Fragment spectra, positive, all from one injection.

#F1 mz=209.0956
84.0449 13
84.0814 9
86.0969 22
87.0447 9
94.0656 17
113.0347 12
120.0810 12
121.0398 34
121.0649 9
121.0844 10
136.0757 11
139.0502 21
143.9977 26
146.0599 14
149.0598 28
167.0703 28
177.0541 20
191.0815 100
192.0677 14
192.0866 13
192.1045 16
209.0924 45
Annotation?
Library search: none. No confident formula. Small ions: 121.0649 C8H9O+, 87.0447 C4H7O2+, 86.0969 C5H12N+, 84.0814 C5H10N+. Often a marker: 86.0969 (leucine or isoleucine immonium); isomers are possible. It comes off at 32 s.

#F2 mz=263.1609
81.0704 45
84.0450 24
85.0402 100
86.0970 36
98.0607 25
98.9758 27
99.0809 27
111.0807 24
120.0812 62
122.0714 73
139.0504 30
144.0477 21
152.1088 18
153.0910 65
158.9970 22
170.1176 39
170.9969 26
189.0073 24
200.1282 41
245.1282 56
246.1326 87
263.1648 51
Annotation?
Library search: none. No confident formula. Small ions: 170.1176 C9H16NO2+, 122.0714 C6H8N3+, 111.0807 C7H11O+, 99.0809 C6H11O+, 98.0607 C5H8NO+, 86.0970 C5H12N+, 85.0402 C3H5N2O+, 84.0450 C4H6NO+, 81.0704 C6H9+. Often a marker: 86.0970 (leucine or isoleucine immonium), 84.0450 (glutamate or glutamine fragment); isomers are possible. It comes off at 32 s.

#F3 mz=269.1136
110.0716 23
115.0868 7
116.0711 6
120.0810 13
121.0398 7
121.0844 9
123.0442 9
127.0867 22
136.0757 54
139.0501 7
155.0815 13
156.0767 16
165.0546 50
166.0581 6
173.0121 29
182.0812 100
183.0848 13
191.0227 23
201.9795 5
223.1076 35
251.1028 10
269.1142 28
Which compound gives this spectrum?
[M+H]+ of C12H16N2O5; probably Ser-Tyr, NC(CO)C(=O)NC(Cc1ccc(O)cc1)C(=O)O or a near isomer. Class: Carboxylic acids and derivatives. (p = 0.83). It comes off at 32 s.
Peak formulas, by exact mass: 115.0868 C5H11N2O+; 116.0711 C5H10NO2+; 120.0810 C8H10N+; 121.0398 C6H5N2O+; 123.0442 C7H7O2+; 127.0867 C6H11N2O+; 136.0757 C8H10NO+; 139.0501 C6H7N2O2+; 155.0815 C7H11N2O2+; 165.0546 C9H9O3+; 182.0812 C9H12NO3+ (C3H5NO2 lost); 223.1076 C11H15N2O3+ (CH2O2 lost); 251.1028 C12H15N2O4+ (H2O lost); 269.1142 precursor
Structure candidates for C12H16N2O5 [M+H]+, most likely first: Ser-Tyr, NC(CO)C(=O)NC(Cc1ccc(O)cc1)C(=O)O: 41%; something else: 59%

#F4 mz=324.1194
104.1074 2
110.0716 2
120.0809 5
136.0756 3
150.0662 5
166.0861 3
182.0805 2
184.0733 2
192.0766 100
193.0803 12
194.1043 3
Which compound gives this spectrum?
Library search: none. Candidate ion formulas, none certain: C14H18N3O6+, score 0.82. The first would be C14H17N3O6 as [M+H]+. Assuming C14H18N3O6+: peaks explained: 192.0766 C9H10N3O2+, 150.0662 C7H8N3O+, 120.0809 C8H10N+. Precursor loses C5H8O4 to 192.0766. It comes off at 33 s.

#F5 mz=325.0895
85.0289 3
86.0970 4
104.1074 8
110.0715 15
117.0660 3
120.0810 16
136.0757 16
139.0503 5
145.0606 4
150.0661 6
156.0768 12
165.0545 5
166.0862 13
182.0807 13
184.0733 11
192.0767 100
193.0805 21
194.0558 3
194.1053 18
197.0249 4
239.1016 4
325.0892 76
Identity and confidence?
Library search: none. No confident formula. Small ions: 156.0768 C6H10N3O2+, 139.0503 C6H7N2O2+, 136.0757 C8H10NO+, 120.0810 C8H10N+, 104.1074 C5H14NO+. Often a marker: 136.0757 (tyrosine immonium), 120.0810 (phenylalanine immonium); isomers are possible. It comes off at 34 s.

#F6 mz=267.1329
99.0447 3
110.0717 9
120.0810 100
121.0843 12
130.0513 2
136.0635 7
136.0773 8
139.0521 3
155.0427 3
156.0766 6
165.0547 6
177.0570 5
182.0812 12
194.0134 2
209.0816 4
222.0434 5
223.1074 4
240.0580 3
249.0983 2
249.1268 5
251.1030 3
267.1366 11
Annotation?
Best ion formula, uncertain: C13H19N2O4+. This scan alone may not settle the call. (p = 0.73). It comes off at 34 s.
Peak formulas, by exact mass: 120.0810 C8H10N+; 165.0547 C9H9O3+; 182.0812 C9H12NO3+ (C4H7NO lost); 267.1366 precursor

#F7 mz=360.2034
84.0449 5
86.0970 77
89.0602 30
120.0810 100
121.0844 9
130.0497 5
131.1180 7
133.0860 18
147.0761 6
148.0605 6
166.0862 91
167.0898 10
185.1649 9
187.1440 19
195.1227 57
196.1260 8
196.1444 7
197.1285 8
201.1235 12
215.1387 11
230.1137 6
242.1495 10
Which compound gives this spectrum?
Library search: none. No confident formula. Small ions: 147.0761 C5H11N2O3+, 133.0860 C6H13O3+, 131.1180 C6H15N2O+, 130.0497 C5H8NO3+, 120.0810 C8H10N+, 89.0602 C4H9O2+, 86.0970 C5H12N+, 84.0449 C4H6NO+. Often a marker: 133.0860 (polyethylene glycol unit), 120.0810 (phenylalanine immonium), 89.0602 (polyethylene glycol unit); isomers are possible. It comes off at 35 s.

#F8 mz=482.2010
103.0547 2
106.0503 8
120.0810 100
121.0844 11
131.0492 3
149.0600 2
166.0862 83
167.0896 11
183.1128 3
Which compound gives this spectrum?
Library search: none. No confident formula. Small ions: 120.0810 C8H10N+, 106.0503 C3H8NO3+. Often a marker: 120.0810 (phenylalanine immonium); isomers are possible. It comes off at 36 s.

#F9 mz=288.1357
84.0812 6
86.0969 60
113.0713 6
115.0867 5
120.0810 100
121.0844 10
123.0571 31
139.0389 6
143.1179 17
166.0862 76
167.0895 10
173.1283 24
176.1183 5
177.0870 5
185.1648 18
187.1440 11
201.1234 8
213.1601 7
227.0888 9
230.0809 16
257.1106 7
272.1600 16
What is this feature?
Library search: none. Candidate ion formulas, none certain: C14H23ClNO3+, score 0.13. Small ions: 143.1179 C7H15N2O+, 139.0389 C7H7O3+, 120.0810 C8H10N+, 115.0867 C5H11N2O+, 113.0713 C5H9N2O+, 86.0969 C5H12N+, 84.0812 C5H10N+. Often a marker: 120.0810 (phenylalanine immonium), 86.0969 (leucine or isoleucine immonium); isomers are possible. It comes off at 36 s.

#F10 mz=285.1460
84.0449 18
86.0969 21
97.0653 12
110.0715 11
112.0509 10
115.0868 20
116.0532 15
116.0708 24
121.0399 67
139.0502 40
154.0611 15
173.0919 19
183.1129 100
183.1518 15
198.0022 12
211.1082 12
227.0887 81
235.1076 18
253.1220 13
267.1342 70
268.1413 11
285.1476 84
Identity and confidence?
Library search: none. No confident formula. Small ions: 173.0919 C7H13N2O3+, 139.0502 C6H7N2O2+, 116.0708 C5H10NO2+, 115.0868 C5H11N2O+, 97.0653 C6H9O+, 86.0969 C5H12N+, 84.0449 C4H6NO+. Often a marker: 86.0969 (leucine or isoleucine immonium), 84.0449 (glutamate or glutamine fragment); isomers are possible. It comes off at 36 s.

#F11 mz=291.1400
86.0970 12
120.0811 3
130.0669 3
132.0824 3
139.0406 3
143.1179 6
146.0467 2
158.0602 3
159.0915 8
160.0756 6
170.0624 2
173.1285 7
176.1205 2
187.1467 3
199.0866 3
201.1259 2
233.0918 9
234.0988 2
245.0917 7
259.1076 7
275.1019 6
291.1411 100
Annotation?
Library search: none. No confident formula. Small ions: 86.0970 C5H12N+. Often a marker: 86.0970 (leucine or isoleucine immonium); isomers are possible. It comes off at 37 s.

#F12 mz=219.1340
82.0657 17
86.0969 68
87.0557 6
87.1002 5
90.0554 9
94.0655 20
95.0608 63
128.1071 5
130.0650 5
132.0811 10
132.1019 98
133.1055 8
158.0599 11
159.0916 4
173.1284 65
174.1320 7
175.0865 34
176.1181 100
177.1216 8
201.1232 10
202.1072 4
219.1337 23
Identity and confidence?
The ion is C9H19N2O4+. Class: Carboxylic acids and derivatives. (p = 1.00). It comes off at 37 s.
Peak formulas, by exact mass: 82.0657 C5H8N+; 86.0969 C5H12N+; 87.0557 C3H7N2O+; 90.0554 C3H8NO2+; 94.0655 C6H8N+; 95.0608 C5H7N2+; 128.1071 C7H14NO+ (C2H5NO3 lost); 130.0650 C9H8N+ (H11NO4 lost); 132.1019 C6H14NO2+ (C3H5NO2 lost); 173.1284 C8H17N2O2+ (CH2O2 lost); 201.1232 C9H17N2O3+ (H2O lost); 219.1337 precursor

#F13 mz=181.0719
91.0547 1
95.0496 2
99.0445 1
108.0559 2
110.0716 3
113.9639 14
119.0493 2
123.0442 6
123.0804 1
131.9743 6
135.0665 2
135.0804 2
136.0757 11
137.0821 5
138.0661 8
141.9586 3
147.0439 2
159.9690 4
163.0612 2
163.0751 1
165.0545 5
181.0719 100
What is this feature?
Best ion formula, uncertain: C7H9N4O2+. It comes off at 38 s.

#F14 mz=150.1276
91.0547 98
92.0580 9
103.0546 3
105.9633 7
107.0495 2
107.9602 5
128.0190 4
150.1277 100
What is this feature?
The ion is C10H16N+. This scan alone may not settle the call. (p = 0.98). It comes off at 38 s.
Peak formulas, by exact mass: 91.0547 C7H7+ (C3H9N lost); 150.1277 precursor

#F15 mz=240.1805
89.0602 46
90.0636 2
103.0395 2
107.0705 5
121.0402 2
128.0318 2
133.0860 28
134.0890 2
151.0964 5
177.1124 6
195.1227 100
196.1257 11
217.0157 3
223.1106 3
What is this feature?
[M+NH4]+ of C10H22O5, probably 3,6,9,12-Tetraoxatetradecan-1-ol, CCOCCOCCOCCOCCO. Class: Organooxygen compounds. (p = 0.72). It comes off at 39 s.
Peak formulas, by exact mass: 89.0602 C4H9O2+; 107.0705 C4H11O3+ from *OCCOCCO; 151.0964 C6H15O4+ from *OCCOCCOCCO; 177.1124 C8H17O4+ (C2H9NO lost); 195.1227 C8H19O5+ (C2H7N lost)
Structure candidates for C10H22O5 [M+NH4]+, most likely first: 3,6,9,12-Tetraoxatetradecan-1-ol, CCOCCOCCOCCOCCO: 72%; something else: 28%

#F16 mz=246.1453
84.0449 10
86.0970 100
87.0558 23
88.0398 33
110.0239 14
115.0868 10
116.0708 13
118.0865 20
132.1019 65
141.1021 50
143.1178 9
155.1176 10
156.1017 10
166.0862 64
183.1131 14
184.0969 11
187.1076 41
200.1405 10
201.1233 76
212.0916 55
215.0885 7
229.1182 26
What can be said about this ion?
Ion C10H20N3O4+, likely [M+H]+ of C10H19N3O4; structure open. Class: Carboxylic acids and derivatives. (p = 0.97). It comes off at 39 s.
Peak formulas, by exact mass: 84.0449 C4H6NO+; 86.0970 C5H12N+; 87.0558 C3H7N2O+; 88.0398 C3H6NO2+; 110.0239 C5H4NO2+; 115.0868 C5H11N2O+; 116.0708 C5H10NO2+; 118.0865 C5H12NO2+; 132.1019 C6H14NO2+; 141.1021 C7H13N2O+; 143.1178 C7H15N2O+; 155.1176 C8H15N2O+ (C2H5NO3 lost); 156.1017 C8H14NO2+ (C2H6N2O2 lost); 166.0862 C9H12NO2+ (CH8N2O2 lost); 183.1131 C9H15N2O2+ (CH5NO2 lost); 184.0969 C9H14NO3+ (CH6N2O lost); 187.1076 C8H15N2O3+ (C2H5NO lost); 201.1233 C9H17N2O3+ (CH3NO lost); 229.1182 C10H17N2O4+ (NH3 lost)
Structure candidates for C10H19N3O4 [M+H]+, most likely first: Asn-Leu, CC(C)CC(NC(=O)C(N)CC(N)=O)C(=O)O: 12%; Asparaginyl-Isoleucine, CCC(C)C(NC(=O)C(N)CC(N)=O)C(=O)O: 4%; something else: 84%

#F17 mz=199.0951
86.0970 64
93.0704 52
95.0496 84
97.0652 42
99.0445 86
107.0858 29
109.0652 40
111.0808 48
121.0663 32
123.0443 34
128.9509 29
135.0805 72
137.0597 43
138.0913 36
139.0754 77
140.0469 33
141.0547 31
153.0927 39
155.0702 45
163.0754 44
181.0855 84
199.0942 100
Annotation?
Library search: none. No confident formula. Precursor loses H2O to 181.0855. Small ions: 155.0702 C8H11O3+, 141.0547 C7H9O3+, 138.0913 C8H12NO+, 135.0805 C9H11O+, 123.0443 C7H7O2+, 111.0808 C7H11O+, 109.0652 C7H9O+, 107.0858 C8H11+, 99.0445 C5H7O2+, 97.0652 C6H9O+, 95.0496 C6H7O+, 93.0704 C7H9+. It comes off at 39 s.

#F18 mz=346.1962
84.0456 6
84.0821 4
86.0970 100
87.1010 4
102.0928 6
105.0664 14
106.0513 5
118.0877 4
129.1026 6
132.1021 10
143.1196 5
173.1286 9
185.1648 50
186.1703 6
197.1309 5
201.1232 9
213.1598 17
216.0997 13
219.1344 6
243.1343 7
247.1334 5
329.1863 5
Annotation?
Ion C15H28N3O6+, likely [M+H]+ of C15H27N3O6; structure open. Class: Polypeptides. (p = 0.93). It comes off at 40 s.
Peak formulas, by exact mass: 86.0970 C5H12N+; 105.0664 C3H9N2O2+; 129.1026 C6H13N2O+; 132.1021 C6H14NO2+; 173.1286 C8H17N2O2+; 185.1648 C10H21N2O+; 201.1232 C9H17N2O3+; 213.1598 C11H21N2O2+; 219.1344 C9H19N2O4+; 243.1343 C11H19N2O4+
Structure candidates for C15H27N3O6 [M+H]+, most likely first: Val-Leu-Asp, CC(C)CC(NC(=O)C(N)C(C)C)C(=O)NC(CC(=O)O)C(=O)O: 11%; Val-Ile-Asp, CCC(C)C(NC(=O)C(N)C(C)C)C(=O)NC(CC(=O)O)C(=O)O: 5%; Leu-Val-Asp, CC(C)CC(N)C(=O)NC(C(=O)NC(CC(=O)O)C(=O)O)C(C)C: 3%; something else: 81%

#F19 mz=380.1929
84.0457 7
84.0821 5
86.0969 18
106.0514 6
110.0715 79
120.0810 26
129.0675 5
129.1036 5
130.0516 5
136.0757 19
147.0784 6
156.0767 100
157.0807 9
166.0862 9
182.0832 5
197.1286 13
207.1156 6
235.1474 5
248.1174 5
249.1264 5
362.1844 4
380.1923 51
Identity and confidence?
Best ion formula, uncertain: C17H26N5O5+. (p = 0.61). It comes off at 41 s.
Peak formulas, by exact mass: 86.0969 C5H12N+; 110.0715 C5H8N3+; 120.0810 C8H10N+; 136.0757 C8H10NO+; 156.0767 C6H10N3O2+; 166.0862 C9H12NO2+; 197.1286 C10H17N2O2+; 248.1174 C16H14N3+; 380.1923 precursor
Structure candidates for C17H25N5O5 [M+H]+, most likely first: CCC(C)C(NC(=O)C1CCC(=O)N1)C(=O)NC(Cc1cnc[nH]1)C(=O)O (in silico): 12%; something else: 88%

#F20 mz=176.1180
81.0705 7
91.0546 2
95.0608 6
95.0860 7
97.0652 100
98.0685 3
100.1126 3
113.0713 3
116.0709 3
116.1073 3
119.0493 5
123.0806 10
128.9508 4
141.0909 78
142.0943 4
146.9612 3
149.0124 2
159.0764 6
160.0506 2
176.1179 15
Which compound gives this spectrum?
Best ion formula, uncertain: C10H14N3+. This scan alone may not settle the call. Much of the strong signal is not assigned to this ion. It comes off at 41 s.

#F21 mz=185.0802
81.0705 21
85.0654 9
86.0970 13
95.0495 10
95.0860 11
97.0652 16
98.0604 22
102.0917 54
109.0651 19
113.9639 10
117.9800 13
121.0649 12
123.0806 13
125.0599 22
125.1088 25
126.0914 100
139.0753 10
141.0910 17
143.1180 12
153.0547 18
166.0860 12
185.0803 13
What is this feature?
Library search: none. No confident formula. Precursor loses CH4O to 153.0547, CO2 to 141.0910, C2H4O2 to 125.0599, CH2O2 + H2O to 121.0649. Small ions: 153.0547 C8H9O3+, 141.0910 C8H13O2+, 125.0599 C7H9O2+, 121.0649 C8H9O+, 109.0651 C7H9O+, 97.0652 C6H9O+, 95.0860 C7H11+, 95.0495 C6H7O+, 85.0654 C5H9O+, 81.0705 C6H9+. It comes off at 42 s.

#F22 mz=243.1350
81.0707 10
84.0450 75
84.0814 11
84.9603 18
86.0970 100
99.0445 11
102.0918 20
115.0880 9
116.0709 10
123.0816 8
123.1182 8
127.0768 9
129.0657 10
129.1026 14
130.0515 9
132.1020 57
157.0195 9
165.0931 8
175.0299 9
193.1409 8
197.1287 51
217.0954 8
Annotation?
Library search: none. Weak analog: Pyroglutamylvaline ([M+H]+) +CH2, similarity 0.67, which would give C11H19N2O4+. Candidate ion formulas, none certain: C11H19N2O4+, score 0.45. Precursor loses CH2O2 to 197.1287. Small ions: 132.1020 C6H14NO2+, 129.1026 C6H13N2O+, 129.0657 C5H9N2O2+, 116.0709 C5H10NO2+, 102.0918 C5H12NO+, 99.0445 C5H7O2+, 86.0970 C5H12N+, 84.0814 C5H10N+, 84.0450 C4H6NO+. Often a marker: 86.0970 (leucine or isoleucine immonium), 84.0450 (glutamate or glutamine fragment); isomers are possible. It comes off at 42 s.

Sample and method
Listed for the study as a whole: Homo sapiens, environmental samples
Instrument: Orbitrap (Q-Exactive)
Study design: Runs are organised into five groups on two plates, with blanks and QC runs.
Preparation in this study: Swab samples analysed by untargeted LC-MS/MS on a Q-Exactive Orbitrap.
Material: swab
